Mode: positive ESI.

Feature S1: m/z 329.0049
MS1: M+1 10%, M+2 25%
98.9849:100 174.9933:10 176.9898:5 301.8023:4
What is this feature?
Ion formula probably C9H19Cl3O4P+. The selected precursor is its M+2 isotope peak. Retention 0.0 min. Collision energy 40.

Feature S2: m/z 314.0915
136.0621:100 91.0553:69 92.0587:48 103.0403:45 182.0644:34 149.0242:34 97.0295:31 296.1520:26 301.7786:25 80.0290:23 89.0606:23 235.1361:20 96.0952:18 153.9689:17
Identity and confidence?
By mass alone: 97.0295 C5H5O2+, 91.0553 C7H7+, 89.0606 C4H9O2+. Often a marker: 91.0553 (benzyl or tropylium), 89.0606 (polyethylene glycol unit); isomers are possible. The spectrum may be mixed. Retention 0.4 min. Collision energy 40.

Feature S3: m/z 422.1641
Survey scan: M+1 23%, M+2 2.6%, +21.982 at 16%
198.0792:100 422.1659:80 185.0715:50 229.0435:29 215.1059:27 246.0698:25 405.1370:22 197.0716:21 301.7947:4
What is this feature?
No annotation. Retention 0.4 min. Collision energy 40.

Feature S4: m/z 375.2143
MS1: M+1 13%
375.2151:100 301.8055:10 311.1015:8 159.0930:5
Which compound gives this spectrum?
The ion is C17H36KO6+. Another ion of the same compound would help confirm this. Retention 0.4 min. Collision energy 40.

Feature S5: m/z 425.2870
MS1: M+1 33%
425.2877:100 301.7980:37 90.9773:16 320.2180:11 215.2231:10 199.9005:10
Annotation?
The ion is C22H42NaO6+. Another ion of the same compound would help confirm this. Retention 0.4 min. Collision energy 40.

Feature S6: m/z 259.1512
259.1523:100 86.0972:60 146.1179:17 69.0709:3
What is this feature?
Unknown. The spectrum may be mixed. Retention 0.5 min. Collision energy 40.

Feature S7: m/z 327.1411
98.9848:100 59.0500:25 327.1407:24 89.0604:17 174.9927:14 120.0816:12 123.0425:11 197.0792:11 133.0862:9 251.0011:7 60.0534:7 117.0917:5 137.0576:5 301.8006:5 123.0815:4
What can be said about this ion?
Ranked ion formulas (unconfirmed): C14H24NaO7+ 0.58. If right, neutral C14H24O7, [M+Na]+. Assuming C14H24NaO7+: fragments: 197.0792 C8H14NaO4+, 137.0576 C6H10NaO2+, 133.0862 C6H13O3+, 123.0815 C8H11O+, 123.0425 C5H8NaO2+, 117.0917 C6H13O2+, 89.0604 C4H9O2+, 59.0500 C3H7O+. The spectrum may be mixed. Retention 0.5 min. Collision energy 40.

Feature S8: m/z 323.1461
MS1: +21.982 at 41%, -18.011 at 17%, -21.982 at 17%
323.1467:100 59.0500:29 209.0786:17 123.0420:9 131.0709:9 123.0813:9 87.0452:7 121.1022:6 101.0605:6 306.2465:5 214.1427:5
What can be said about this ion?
Ion formula probably C15H24NaO6+. May be an in-source fragment. (p = 0.64). Retention 0.5 min. Collision energy 40.
Peaks:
59.0500: C3H7O+
87.0452: C4H7O2+
101.0605: C5H9O2+
121.1022: C9H13+
123.0420: C5H8NaO2+
123.0813: C8H11O+
131.0709: C6H11O3+ (C9H13NaO3 lost)
323.1467: C15H24NaO6+ (precursor)

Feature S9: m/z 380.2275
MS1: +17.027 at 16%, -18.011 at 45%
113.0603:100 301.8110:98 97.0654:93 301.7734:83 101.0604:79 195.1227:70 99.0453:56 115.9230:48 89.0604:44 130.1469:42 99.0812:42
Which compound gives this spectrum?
Ion formula probably C17H34NO8+. Another ion of the same compound would help confirm this. (p = 0.78). Retention 0.6 min. Collision energy 40.
Peaks:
89.0604: C4H9O2+
97.0654: C6H9O+
99.0453: C5H7O2+
99.0812: C6H11O+
101.0604: C5H9O2+
113.0603: C6H9O2+

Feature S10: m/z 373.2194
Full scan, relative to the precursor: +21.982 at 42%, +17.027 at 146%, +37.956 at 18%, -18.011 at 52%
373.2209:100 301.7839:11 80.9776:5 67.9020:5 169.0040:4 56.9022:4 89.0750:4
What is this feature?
Ion formula probably C17H34NaO7+. Another ion of the same compound would help confirm this. Retention 0.6 min. Collision energy 40.

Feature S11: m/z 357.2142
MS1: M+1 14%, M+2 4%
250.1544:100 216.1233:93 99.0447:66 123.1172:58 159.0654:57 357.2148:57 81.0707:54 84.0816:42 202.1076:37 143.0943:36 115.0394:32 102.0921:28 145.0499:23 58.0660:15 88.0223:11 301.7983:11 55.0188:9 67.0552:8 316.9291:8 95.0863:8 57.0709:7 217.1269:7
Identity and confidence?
By mass alone: 123.1172 C9H15+, 115.0394 C5H7O3+, 102.0921 C5H12NO+, 99.0447 C5H7O2+, 95.0863 C7H11+, 84.0816 C5H10N+, 81.0707 C6H9+, 67.0552 C5H7+, 58.0660 C3H8N+. Often a marker: 84.0816 (lysine or pipecolate immonium); isomers are possible. Retention 0.6 min. Collision energy 40.

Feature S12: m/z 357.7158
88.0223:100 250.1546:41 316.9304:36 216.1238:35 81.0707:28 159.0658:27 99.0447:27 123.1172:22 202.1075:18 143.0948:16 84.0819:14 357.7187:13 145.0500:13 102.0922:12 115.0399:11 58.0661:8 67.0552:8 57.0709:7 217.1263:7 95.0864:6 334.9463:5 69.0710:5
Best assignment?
By mass alone: 123.1172 C9H15+, 115.0399 C5H7O3+, 102.0922 C5H12NO+, 99.0447 C5H7O2+, 95.0864 C7H11+, 84.0819 C5H10N+, 81.0707 C6H9+, 67.0552 C5H7+. The spectrum may be mixed. Retention 0.6 min. Collision energy 40.

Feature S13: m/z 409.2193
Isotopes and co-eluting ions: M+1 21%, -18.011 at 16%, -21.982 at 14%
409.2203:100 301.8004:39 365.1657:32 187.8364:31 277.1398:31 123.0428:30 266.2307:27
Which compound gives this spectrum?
Ion formula probably C20H34NaO7+. Another ion of the same compound would help confirm this. Retention 0.7 min. Collision energy 40.

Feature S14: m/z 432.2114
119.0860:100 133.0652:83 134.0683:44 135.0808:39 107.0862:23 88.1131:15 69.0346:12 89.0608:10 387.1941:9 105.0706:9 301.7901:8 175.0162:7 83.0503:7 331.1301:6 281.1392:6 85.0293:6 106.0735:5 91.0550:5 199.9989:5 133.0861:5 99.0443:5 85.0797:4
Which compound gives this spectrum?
C24H31O7+; most likely C24H30O7 as [M+H]+. No structure assigned. Likely class: Benzene and substituted derivatives. The selected precursor is its M+1 isotope peak. (p = 0.78) The spectrum may be mixed. Retention 0.7 min. Collision energy 40.

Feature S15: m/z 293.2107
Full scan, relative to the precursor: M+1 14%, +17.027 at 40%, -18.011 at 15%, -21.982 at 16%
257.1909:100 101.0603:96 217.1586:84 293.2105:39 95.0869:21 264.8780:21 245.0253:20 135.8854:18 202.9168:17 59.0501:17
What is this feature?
Mass differences fit 2 H2O to 257.1909. By mass alone: 101.0603 C5H9O2+. Retention 0.8 min. Collision energy 40.

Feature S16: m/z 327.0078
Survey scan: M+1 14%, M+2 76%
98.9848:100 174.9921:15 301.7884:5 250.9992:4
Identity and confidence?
Ion formula probably C9H19Cl3O4P+. Likely class: Organic phosphoric acids and derivatives. (p = 0.88). Retention 0.9 min. Collision energy 40.
Candidates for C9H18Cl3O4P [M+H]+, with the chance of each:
0.30 Tris(1-chloro-2-propyl)phosphate, CC(CCl)OP(=O)(OC(C)CCl)OC(C)CCl
0.04 Tris(2-chloropropyl) phosphate, CC(Cl)COP(=O)(OCC(C)Cl)OCC(C)Cl
0.66 none of these

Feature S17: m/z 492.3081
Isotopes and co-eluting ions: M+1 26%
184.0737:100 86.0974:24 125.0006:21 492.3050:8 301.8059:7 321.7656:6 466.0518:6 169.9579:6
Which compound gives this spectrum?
C24H47NO7P+; most likely C24H46NO7P as [M+H]+. No structure assigned. Likely class: Glycerophospholipids. (p = 0.85). Retention 0.9 min. Collision energy 40.
Peaks:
86.0974: C5H12N+
125.0006: C2H6O4P+
184.0737: C5H15NO4P+

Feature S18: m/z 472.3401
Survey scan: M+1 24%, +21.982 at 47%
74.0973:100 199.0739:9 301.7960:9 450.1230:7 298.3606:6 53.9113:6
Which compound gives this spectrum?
Ranked ion formulas (unconfirmed): C22H51NO7P+ 0.09. By mass alone: 74.0973 C4H12N+. Retention 1.3 min. Collision energy 40.

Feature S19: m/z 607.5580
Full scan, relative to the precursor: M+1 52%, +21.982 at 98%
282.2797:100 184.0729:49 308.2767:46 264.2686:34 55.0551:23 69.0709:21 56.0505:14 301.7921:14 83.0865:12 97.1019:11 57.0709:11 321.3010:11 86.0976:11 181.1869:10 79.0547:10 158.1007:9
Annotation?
By mass alone: 97.1019 C7H13+, 83.0865 C6H11+, 79.0547 C6H7+, 69.0709 C5H9+, 55.0551 C4H7+. Retention 1.4 min. Collision energy 40.

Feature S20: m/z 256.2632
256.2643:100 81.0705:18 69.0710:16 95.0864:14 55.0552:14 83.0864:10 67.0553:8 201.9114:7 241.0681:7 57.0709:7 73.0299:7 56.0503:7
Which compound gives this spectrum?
The ion is C16H34NO+. (p = 1.00). Retention 1.4 min. Collision energy 40.
Peaks:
55.0552: C4H7+
56.0503: C3H6N+
57.0709: C4H9+ (C12H25NO lost)
67.0553: C5H7+ (C11H27NO lost)
69.0710: C5H9+ (C11H25NO lost)
81.0705: C6H9+ (C10H25NO lost)
83.0864: C6H11+ (C10H23NO lost)
95.0864: C7H11+ (C9H23NO lost)
256.2643: C16H34NO+ (precursor)
Candidates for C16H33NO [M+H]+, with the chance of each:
0.30 2-aminohexadec-3-en-1-ol, CCCCCCCCCCCCC=CC(N)CO
0.14 1-aminohexadecan-2-one, CCCCCCCCCCCCCCC(=O)CN
0.56 none of these

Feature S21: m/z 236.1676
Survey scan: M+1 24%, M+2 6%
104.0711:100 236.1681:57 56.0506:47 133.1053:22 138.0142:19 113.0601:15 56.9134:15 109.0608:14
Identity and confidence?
By mass alone: 104.0711 C4H10NO2+. Retention 1.4 min. Collision energy 40.

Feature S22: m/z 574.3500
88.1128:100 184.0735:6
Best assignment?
Ranked ion formulas (unconfirmed): C29H53NO8P+ 0.85; C34H49NNaO5+ 0.11. If right, neutral C29H52NO8P, [M+H]+. Assuming C29H53NO8P+: fragment formulas: 184.0735 C5H15NO4P+, 88.1128 C5H14N+. The spectrum may be mixed. Retention 1.5 min. Collision energy 40.

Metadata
Source: Homo sapiens
MS platform: Thermo Q Exactive HF hybrid Orbitrap
Study design: Human A549 lung cells were infected with the obligate intracellular bacterium Rickettsia parkeri or mock-infected, and analysed by metabolomics and lipidomics after 4 days. The aim was to find host metabolic pathways depleted in infected cells that match pathways predicted to be lost in Rickettsiaceae.
Time: 4 days
Strain: A549
Treatment: mock infection (DMEM only)
Material: A549 cells
Dataset: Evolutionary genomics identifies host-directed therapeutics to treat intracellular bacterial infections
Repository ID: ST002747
